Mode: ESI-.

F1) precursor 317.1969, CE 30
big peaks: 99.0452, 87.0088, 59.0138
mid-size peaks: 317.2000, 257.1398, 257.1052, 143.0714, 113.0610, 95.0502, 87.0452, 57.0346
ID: No confident match or formula. The spectrum may be mixed. tR 4.9 min.

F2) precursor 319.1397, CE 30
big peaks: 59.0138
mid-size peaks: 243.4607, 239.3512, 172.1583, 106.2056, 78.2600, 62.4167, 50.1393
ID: Ion formula probably C14H23O8-. Another ion of the same compound would help confirm this. Much of the strong signal is not assigned to this ion. The spectrum may be mixed. tR 4.2 min.

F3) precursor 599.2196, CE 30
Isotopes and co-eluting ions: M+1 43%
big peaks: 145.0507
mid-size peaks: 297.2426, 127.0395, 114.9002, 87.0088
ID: Unknown. tR 2.9 min.

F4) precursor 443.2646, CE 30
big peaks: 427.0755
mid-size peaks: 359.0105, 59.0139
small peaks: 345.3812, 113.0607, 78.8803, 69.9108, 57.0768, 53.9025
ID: Unassigned. The spectrum may be mixed. tR 1.8 min.

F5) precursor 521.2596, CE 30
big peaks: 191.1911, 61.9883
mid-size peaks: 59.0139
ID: Ion formula probably C24H41O12-. Another ion of the same compound would help confirm this. Much of the strong signal is not assigned to this ion. tR 4.9 min.

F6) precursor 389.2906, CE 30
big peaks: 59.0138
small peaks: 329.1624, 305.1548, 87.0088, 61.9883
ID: Ion formula probably C21H41O6-. A better scan would help confirm this. (p = 0.90) The spectrum may be mixed. tR 4.8 min.
Assigned peaks: 59.0138 = C2H3O2-; 87.0088 = C3H3O3-

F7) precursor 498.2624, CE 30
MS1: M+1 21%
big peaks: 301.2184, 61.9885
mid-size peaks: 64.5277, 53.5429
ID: Ion formula C25H41NO7P-; adduct and structure open. A better scan would help confirm this. (p = 0.98). tR 2.0 min.

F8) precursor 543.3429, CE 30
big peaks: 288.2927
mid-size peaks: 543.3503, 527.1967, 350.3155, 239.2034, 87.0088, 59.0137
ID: No confident match or formula. The spectrum may be mixed. tR 3.1 min.

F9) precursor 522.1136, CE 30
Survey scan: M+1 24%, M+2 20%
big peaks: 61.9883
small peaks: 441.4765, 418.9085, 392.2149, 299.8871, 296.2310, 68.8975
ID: Ranked ion formulas (unconfirmed): C27H25NO6PS- 0.20. tR 1.7 min.

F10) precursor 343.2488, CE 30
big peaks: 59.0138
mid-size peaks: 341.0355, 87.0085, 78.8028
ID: Ion formula C19H35O5-; adduct and structure open. (p = 0.95) The spectrum may be mixed. tR 4.9 min.
Assigned peaks: 59.0138 = C2H3O2-; 87.0085 = C3H3O3-

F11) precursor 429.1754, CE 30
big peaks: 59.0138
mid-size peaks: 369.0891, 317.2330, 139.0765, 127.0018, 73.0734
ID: Unassigned. The spectrum may be mixed. tR 3.0 min.

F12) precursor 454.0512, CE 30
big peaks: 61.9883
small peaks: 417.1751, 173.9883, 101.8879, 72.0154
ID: Ranked ion formulas (unconfirmed): C11H22NO14P2- 0.30. The spectrum may be mixed. tR 0.7 min.

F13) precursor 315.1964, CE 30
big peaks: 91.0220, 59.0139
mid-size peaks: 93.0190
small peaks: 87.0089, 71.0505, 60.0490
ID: Ion formula C20H27O3-; adduct and structure open. A better scan would help confirm this. Much of the strong signal is not assigned to this ion. The spectrum may be mixed. tR 1.5 min.

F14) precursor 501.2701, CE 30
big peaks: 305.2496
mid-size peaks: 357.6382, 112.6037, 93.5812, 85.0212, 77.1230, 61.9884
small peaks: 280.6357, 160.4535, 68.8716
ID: Ion formula probably C25H41O10-. Another ion of the same compound would help confirm this. Much of the strong signal is not assigned to this ion. The spectrum may be mixed. tR 3.0 min.

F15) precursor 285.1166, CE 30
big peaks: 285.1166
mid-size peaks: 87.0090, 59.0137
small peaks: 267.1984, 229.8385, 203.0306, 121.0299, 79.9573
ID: Ranked ion formulas (unconfirmed): C14H21O4S- 0.42. The spectrum may be mixed. tR 1.0 min.

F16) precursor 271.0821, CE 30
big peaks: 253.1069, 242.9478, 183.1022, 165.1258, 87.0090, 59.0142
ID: Ion formula probably C12H15O7-. (p = 0.65) The spectrum may be mixed. tR 1.4 min.
Assigned peaks: 59.0142 = C2H3O2-; 87.0090 = C3H3O3-; 183.1022 = C10H15O3-

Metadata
Organism or sample type: Caenorhabditis elegans
Instrument: Thermo Orbitrap ID-X Tribrid
Run details: genotype: osm-8(dr170) mutant; method: negative mode lipidomics, C18; medium: NGM plates with OP50, 51 mM NaCl; time: day 1 adult; material: whole worms (day 1 adults); sample source: C.Elegans tissue
Dataset: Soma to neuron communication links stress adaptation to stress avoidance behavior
